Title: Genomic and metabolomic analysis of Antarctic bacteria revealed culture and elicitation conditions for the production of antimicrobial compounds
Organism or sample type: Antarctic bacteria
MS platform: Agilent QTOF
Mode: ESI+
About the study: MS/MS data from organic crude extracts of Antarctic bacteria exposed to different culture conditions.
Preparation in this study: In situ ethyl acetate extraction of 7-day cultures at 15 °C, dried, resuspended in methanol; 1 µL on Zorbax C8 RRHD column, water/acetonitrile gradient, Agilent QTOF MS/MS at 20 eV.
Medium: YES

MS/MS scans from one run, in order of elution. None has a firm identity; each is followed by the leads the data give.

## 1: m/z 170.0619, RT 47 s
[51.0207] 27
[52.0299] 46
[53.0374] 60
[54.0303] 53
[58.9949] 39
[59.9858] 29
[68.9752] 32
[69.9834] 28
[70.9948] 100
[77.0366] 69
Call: Tentative composition C8H12NOS+. This scan alone may not settle the call. Some main peaks are unassigned, so the spectrum may be mixed.

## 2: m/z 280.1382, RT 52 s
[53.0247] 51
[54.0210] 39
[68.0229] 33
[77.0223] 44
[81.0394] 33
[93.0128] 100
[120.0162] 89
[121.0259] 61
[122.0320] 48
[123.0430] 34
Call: Tentative composition C14H19N2O4+. The selected precursor is its M+1 isotope peak. Confidence 0.54.

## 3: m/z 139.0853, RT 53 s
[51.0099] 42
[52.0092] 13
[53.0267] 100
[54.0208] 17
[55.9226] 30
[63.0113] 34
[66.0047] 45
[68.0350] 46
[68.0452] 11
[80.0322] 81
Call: C7H11N2O+; most likely C7H10N2O as [M+H]+. No structure assigned. This scan alone may not settle the call. Confidence 0.74.
Structure candidates for C7H10N2O [M+H]+, most likely first: 2,4-Diaminoanisole, COc1ccc(N)cc1N (11%) | something else (89%)

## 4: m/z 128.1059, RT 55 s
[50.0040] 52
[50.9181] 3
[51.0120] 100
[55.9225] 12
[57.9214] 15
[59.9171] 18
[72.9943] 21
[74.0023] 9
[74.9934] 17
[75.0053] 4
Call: Tentative composition C7H14NO+. Some main peaks are unassigned, so the spectrum may be mixed.

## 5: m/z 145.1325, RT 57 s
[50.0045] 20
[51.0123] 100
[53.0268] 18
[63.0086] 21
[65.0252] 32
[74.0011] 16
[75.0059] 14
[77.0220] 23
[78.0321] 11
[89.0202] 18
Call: C7H17N2O+; most likely C7H16N2O as [M+H]+. No structure assigned. Some main peaks are unassigned, so the spectrum may be mixed.

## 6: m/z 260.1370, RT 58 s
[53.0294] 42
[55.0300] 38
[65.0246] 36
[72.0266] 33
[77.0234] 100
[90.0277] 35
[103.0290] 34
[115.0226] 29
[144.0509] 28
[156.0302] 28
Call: Low-mass fragments fit 55.0300 C2H3N2+. No confident formula. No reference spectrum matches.

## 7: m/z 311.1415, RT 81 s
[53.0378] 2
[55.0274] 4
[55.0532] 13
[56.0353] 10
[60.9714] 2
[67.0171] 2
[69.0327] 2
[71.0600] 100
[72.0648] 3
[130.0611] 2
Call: Low-mass fragments fit 71.0600 C3H7N2+, 55.0532 C4H7+. Formula candidates: C15H23N2O3S+ (77% of fragment height). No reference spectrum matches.

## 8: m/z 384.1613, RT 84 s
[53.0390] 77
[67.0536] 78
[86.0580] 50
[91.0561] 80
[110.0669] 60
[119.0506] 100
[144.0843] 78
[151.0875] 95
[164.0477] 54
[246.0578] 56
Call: Low-mass fragments fit 53.0390 C4H5+. No confident formula. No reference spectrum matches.

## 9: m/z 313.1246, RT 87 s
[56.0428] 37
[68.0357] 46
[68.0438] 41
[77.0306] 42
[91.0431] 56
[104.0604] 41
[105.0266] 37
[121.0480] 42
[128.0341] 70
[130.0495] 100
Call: Low-mass fragments fit 130.0495 C5H8NO3+. No confident formula. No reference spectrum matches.

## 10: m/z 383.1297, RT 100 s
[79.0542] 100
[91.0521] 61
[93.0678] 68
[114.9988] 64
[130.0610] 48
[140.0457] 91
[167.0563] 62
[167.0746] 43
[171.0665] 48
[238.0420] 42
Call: Tentative composition C16H24NaO9+. Confidence 0.53.
Peaks: m/z 79.0542 C6H7+ | m/z 114.9988 C2H4NaO4+

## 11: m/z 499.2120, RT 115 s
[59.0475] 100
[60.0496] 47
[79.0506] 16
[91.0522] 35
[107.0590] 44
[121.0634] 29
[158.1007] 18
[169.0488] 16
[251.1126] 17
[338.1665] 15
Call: Low-mass fragments fit 59.0475 C3H7O+. No confident formula. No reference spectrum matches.

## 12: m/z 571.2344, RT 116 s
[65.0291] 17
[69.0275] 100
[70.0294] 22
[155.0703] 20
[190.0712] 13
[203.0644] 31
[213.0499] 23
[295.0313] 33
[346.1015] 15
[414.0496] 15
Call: Composition C25H40NaO13+; not identified further. Another ion of the same compound would help confirm this. Some main peaks are unassigned, so the spectrum may be mixed.

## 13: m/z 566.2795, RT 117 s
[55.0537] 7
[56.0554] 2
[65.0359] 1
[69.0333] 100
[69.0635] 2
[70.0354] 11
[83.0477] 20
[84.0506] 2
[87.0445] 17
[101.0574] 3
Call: Low-mass fragments fit 87.0445 C4H7O2+, 55.0537 C4H7+. No confident formula. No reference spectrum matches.

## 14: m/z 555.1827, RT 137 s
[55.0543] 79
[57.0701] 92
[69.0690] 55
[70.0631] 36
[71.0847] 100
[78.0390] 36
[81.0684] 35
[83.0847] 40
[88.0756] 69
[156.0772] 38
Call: Low-mass fragments fit 88.0756 C4H10NO+, 83.0847 C6H11+, 71.0847 C5H11+, 69.0690 C5H9+, 57.0701 C4H9+, 55.0543 C4H7+. No confident formula. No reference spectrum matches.

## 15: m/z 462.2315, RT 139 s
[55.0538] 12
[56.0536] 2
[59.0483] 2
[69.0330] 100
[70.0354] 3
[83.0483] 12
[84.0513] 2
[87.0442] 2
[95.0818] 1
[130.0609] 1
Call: Low-mass fragments fit 55.0538 C4H7+. Formula candidates: C21H36NO10+ (76% of fragment height). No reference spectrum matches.
